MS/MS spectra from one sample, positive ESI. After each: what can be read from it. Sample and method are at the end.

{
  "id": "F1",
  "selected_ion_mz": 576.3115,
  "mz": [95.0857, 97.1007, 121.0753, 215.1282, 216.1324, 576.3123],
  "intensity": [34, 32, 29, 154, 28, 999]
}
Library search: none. No formula scored well. By mass alone: 97.1007 C7H13+, 95.0857 C7H11+. It comes off at 802 s.

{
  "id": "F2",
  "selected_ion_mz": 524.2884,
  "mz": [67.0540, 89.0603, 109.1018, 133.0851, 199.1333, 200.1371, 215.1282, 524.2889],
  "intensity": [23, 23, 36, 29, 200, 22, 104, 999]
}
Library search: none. No formula scored well. By mass alone: 109.1018 C8H13+, 89.0603 C4H9O2+, 67.0540 C5H7+. It comes off at 837 s.

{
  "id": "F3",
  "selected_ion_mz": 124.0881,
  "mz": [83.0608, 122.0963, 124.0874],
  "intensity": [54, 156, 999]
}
Best ion formula, uncertain: C6H10N3+. It comes off at 950 s.

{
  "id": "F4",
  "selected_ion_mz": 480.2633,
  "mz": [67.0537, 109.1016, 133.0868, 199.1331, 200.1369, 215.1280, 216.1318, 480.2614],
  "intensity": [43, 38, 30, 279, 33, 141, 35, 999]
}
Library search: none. No formula scored well. By mass alone: 133.0868 C6H13O3+, 109.1016 C8H13+, 67.0537 C5H7+. It comes off at 835 s.

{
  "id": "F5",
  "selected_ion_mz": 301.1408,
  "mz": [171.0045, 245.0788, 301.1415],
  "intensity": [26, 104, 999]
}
Likely formula C16H22O4 ([M+Na]+, ion C16H22NaO4+). It comes off at 968 s.
Peak formulas, by exact mass: 301.1415 C16H22NaO4+ (precursor); 245.0788 C12H14NaO4+ loss of C4H8
Structure candidates for C16H22O4 [M+Na]+, most likely first: Dibutyl phthalate, CCCCOC(=O)c1ccccc1C(=O)OCCCC, p=0.29; Diisobutyl phthalate, CC(C)COC(=O)c1ccccc1C(=O)OCC(C)C, p=0.05; not listed, p=0.66

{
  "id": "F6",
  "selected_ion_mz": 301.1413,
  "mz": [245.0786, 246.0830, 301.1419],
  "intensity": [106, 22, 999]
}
Likely formula C16H22O4 ([M+Na]+, ion C16H22NaO4+). This scan alone may not settle the call. It comes off at 965 s.
Peak formulas, by exact mass: 301.1419 C16H22NaO4+ (precursor); 245.0786 C12H14NaO4+ loss of C4H8
Structure candidates for C16H22O4 [M+Na]+, most likely first: Dibutyl phthalate, CCCCOC(=O)c1ccccc1C(=O)OCCCC, p=0.30; Diisobutyl phthalate, CC(C)COC(=O)c1ccccc1C(=O)OCC(C)C, p=0.17; Butyl isobutyl phthalate, CCCCOC(=O)c1ccccc1C(=O)OCC(C)C, p=0.04; not listed, p=0.49

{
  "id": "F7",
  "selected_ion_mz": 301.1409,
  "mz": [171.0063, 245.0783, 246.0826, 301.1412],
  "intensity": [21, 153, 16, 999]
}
[M+Na]+ of C16H22O4; probably Dibutyl phthalate, CCCCOC(=O)c1ccccc1C(=O)OCCCC or a near isomer. It comes off at 966 s.
Peak formulas, by exact mass: 301.1412 C16H22NaO4+ (precursor); 245.0783 C12H14NaO4+ loss of C4H8
Structure candidates for C16H22O4 [M+Na]+, most likely first: Dibutyl phthalate, CCCCOC(=O)c1ccccc1C(=O)OCCCC, p=0.74; Diisobutyl phthalate, CC(C)COC(=O)c1ccccc1C(=O)OCC(C)C, p=0.09; not listed, p=0.17

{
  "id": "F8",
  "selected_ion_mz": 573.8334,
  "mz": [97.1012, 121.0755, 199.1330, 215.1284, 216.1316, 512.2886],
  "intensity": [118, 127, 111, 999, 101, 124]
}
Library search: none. No formula scored well. By mass alone: 121.0755 C7H9N2+, 97.1012 C7H13+. It comes off at 803 s.

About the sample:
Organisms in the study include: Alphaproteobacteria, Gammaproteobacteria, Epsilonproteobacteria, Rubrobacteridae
Instrument: maXis
Study design: Sixty difficult-to-grow marine and terrestrial bacterial strains from four phyla were cultivated and their intracellular metabolomes profiled by LC-MS/MS. The aim was to compare metabolic potential across strains and phyla and pre-select promising producers of novel natural products. The design has one extract per strain and no treatment groups.
Preparation in this study: Cultures (100 mL, mostly ASW/HD 1:10) grown 3-5 days; biomass extracted with acetone, reconstituted in acetonitrile; UPLC C18 column, positive ESI, Bruker maXis HD QToF, data-dependent MS/MS.
This injection: method: C18 reversed phase, positive ESI, maXis QToF; extract: acetone extract of biomass; material: bacterial cells
Dataset: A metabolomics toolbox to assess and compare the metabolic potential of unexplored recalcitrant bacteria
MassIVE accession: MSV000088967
